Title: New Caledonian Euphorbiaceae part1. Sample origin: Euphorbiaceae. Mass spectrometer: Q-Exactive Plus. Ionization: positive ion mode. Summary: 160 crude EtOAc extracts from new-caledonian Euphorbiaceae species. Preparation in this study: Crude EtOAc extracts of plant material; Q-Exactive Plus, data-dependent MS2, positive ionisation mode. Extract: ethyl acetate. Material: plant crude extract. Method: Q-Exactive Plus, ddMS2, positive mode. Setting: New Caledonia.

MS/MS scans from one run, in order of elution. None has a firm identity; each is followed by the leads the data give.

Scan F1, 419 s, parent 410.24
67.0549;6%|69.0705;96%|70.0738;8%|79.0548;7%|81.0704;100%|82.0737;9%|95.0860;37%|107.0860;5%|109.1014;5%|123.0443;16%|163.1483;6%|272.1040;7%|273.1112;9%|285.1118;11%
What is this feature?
By mass alone: 163.1483 C12H19+, 123.0443 C7H7O2+, 109.1014 C8H13+, 95.0860 C7H11+, 81.0704 C6H9+, 79.0548 C6H7+, 69.0705 C5H9+, 67.0549 C5H7+.

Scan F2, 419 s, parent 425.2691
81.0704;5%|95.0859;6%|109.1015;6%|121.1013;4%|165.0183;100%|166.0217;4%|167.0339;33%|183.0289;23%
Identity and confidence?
By mass alone: 109.1015 C8H13+, 95.0859 C7H11+, 81.0704 C6H9+.

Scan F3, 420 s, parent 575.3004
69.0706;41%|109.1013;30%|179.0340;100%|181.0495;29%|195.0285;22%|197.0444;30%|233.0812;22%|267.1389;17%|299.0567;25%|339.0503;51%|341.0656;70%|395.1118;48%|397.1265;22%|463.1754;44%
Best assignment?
By mass alone: 109.1013 C8H13+.

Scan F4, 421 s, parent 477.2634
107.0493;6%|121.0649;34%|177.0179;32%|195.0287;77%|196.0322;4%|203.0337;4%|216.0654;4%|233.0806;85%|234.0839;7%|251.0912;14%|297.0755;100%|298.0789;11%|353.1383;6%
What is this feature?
By mass alone: 121.0649 C8H9O+, 107.0493 C7H7O+.

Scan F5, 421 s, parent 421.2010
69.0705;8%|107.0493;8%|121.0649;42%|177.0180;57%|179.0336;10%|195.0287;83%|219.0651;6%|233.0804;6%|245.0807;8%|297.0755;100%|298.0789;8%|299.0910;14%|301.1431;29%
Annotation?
By mass alone: 121.0649 C8H9O+, 107.0493 C7H7O+, 69.0705 C5H9+.

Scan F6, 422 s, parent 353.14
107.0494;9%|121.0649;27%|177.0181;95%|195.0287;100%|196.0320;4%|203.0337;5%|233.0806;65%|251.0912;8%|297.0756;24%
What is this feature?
By mass alone: 121.0649 C8H9O+, 107.0494 C7H7O+.

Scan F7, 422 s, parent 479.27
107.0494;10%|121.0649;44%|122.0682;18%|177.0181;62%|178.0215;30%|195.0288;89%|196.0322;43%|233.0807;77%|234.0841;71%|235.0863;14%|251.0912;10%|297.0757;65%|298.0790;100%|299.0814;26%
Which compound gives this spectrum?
Ion C30H37O5+, likely [M+H]+ of C30H36O5; structure open. What was isolated is the M+2 isotope of that ion. Confidence 0.75.

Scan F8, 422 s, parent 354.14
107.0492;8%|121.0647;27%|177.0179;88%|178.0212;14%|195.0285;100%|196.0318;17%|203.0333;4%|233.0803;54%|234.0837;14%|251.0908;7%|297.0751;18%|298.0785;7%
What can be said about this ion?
By mass alone: 121.0647 C8H9O+, 107.0492 C7H7O+.

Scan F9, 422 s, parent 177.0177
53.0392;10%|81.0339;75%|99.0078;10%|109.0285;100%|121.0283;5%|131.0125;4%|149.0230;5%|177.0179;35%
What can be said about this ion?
By mass alone: 149.0230 C8H5O3+, 109.0285 C6H5O2+, 99.0078 C4H3O3+, 81.0339 C5H5O+.

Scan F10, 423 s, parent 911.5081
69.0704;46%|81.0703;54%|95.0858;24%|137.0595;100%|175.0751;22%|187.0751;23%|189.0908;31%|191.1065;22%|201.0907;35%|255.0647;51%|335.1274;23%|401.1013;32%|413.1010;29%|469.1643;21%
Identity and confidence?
By mass alone: 95.0858 C7H11+, 81.0703 C6H9+, 69.0704 C5H9+.

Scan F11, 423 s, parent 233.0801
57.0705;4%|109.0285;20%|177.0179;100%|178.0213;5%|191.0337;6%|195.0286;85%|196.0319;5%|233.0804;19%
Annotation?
By mass alone: 109.0285 C6H5O2+.

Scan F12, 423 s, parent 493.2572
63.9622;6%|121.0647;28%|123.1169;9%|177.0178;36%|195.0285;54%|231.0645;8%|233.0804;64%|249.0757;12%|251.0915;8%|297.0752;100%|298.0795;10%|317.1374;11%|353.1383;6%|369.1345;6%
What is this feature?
By mass alone: 123.1169 C9H15+, 121.0647 C8H9O+.

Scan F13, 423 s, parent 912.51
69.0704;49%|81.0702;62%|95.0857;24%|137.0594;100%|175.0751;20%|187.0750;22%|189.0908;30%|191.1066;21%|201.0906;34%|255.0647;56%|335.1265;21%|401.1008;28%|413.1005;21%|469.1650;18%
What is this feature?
By mass alone: 95.0857 C7H11+, 81.0702 C6H9+, 69.0704 C5H9+.

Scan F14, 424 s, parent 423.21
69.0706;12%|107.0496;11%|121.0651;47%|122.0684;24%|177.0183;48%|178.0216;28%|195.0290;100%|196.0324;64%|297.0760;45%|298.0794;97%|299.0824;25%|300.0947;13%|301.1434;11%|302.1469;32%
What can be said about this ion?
By mass alone: 121.0651 C8H9O+, 107.0496 C7H7O+.

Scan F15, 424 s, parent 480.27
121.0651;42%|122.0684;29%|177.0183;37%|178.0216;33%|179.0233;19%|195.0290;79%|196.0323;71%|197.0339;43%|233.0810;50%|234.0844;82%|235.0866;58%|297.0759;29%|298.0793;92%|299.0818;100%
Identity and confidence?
By mass alone: 121.0651 C8H9O+.

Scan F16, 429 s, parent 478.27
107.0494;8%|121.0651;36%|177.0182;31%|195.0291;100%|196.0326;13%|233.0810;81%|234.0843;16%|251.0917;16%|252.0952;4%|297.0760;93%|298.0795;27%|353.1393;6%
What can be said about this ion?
By mass alone: 121.0651 C8H9O+, 107.0494 C7H7O+.

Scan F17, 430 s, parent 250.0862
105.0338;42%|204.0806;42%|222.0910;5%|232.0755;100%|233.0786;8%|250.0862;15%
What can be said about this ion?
Unknown.

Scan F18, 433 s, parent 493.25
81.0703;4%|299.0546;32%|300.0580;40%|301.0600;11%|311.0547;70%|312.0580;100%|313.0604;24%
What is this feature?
Tentative composition C30H35O6+. What was isolated is the M+2 isotope of that ion.

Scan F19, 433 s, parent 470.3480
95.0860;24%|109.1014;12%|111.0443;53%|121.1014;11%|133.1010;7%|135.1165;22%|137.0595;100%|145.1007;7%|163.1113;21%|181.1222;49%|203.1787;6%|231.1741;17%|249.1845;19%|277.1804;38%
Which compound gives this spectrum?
By mass alone: 135.1165 C10H15+, 133.1010 C10H13+, 111.0443 C6H7O2+, 109.1014 C8H13+, 95.0860 C7H11+.

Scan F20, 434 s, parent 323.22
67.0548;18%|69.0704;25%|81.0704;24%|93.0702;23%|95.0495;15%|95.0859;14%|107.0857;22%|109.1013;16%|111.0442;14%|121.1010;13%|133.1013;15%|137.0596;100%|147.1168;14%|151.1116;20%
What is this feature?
By mass alone: 151.1116 C10H15O+, 147.1168 C11H15+, 133.1013 C10H13+, 111.0442 C6H7O2+, 109.1013 C8H13+, 107.0857 C8H11+, 95.0859 C7H11+, 95.0495 C6H7O+, 93.0702 C7H9+, 81.0704 C6H9+, 69.0704 C5H9+, 67.0548 C5H7+.

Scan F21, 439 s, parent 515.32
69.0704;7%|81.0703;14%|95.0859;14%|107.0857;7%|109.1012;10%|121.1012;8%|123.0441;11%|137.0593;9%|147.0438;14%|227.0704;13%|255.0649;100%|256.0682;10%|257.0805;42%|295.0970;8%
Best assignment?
By mass alone: 123.0441 C7H7O2+, 109.1012 C8H13+, 107.0857 C8H11+, 95.0859 C7H11+, 81.0703 C6H9+, 69.0704 C5H9+.

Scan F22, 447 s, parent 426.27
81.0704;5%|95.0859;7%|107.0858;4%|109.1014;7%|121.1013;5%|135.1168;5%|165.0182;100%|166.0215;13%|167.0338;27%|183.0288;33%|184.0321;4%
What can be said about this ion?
By mass alone: 135.1168 C10H15+, 109.1014 C8H13+, 95.0859 C7H11+, 81.0704 C6H9+.

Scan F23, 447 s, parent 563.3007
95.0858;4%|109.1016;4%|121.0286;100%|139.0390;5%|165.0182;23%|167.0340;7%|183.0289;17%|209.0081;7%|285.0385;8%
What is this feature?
By mass alone: 139.0390 C7H7O3+.

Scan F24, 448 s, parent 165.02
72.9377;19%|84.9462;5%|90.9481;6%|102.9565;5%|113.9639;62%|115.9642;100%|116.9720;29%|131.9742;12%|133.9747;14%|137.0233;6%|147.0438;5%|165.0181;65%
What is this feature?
Reads as inorganic or metal-containing ion. Confidence 0.80.

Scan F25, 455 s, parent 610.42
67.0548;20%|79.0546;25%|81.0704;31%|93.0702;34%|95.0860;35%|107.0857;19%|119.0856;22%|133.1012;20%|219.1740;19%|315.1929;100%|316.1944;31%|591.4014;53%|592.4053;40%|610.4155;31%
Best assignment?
By mass alone: 133.1012 C10H13+, 119.0856 C9H11+, 107.0857 C8H11+, 95.0860 C7H11+, 93.0702 C7H9+, 81.0704 C6H9+, 79.0546 C6H7+, 67.0548 C5H7+.

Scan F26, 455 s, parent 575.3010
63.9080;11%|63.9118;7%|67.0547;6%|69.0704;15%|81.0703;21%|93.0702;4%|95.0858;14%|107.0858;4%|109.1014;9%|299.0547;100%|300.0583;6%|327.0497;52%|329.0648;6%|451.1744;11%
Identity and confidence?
By mass alone: 109.1014 C8H13+, 95.0858 C7H11+, 81.0703 C6H9+, 69.0704 C5H9+, 67.0547 C5H7+.

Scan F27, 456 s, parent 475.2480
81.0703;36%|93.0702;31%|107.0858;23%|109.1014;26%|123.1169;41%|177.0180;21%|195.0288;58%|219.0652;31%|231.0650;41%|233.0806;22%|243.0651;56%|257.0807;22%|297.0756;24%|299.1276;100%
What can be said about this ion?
By mass alone: 123.1169 C9H15+, 109.1014 C8H13+, 107.0858 C8H11+, 93.0702 C7H9+, 81.0703 C6H9+.

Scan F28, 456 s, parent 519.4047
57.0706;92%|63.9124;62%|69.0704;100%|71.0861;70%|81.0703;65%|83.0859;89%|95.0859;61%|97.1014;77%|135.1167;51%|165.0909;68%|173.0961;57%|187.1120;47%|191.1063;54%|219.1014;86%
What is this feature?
By mass alone: 135.1167 C10H15+, 97.1014 C7H13+, 95.0859 C7H11+, 83.0859 C6H11+, 81.0703 C6H9+, 71.0861 C5H11+, 69.0704 C5H9+.

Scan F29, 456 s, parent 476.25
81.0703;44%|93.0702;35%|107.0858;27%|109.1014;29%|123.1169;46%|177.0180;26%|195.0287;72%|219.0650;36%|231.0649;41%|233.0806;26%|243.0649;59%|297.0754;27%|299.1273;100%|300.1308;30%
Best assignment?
Tentative composition C30H35O5+. What was isolated is the M+1 isotope of that ion. Confidence 0.63.
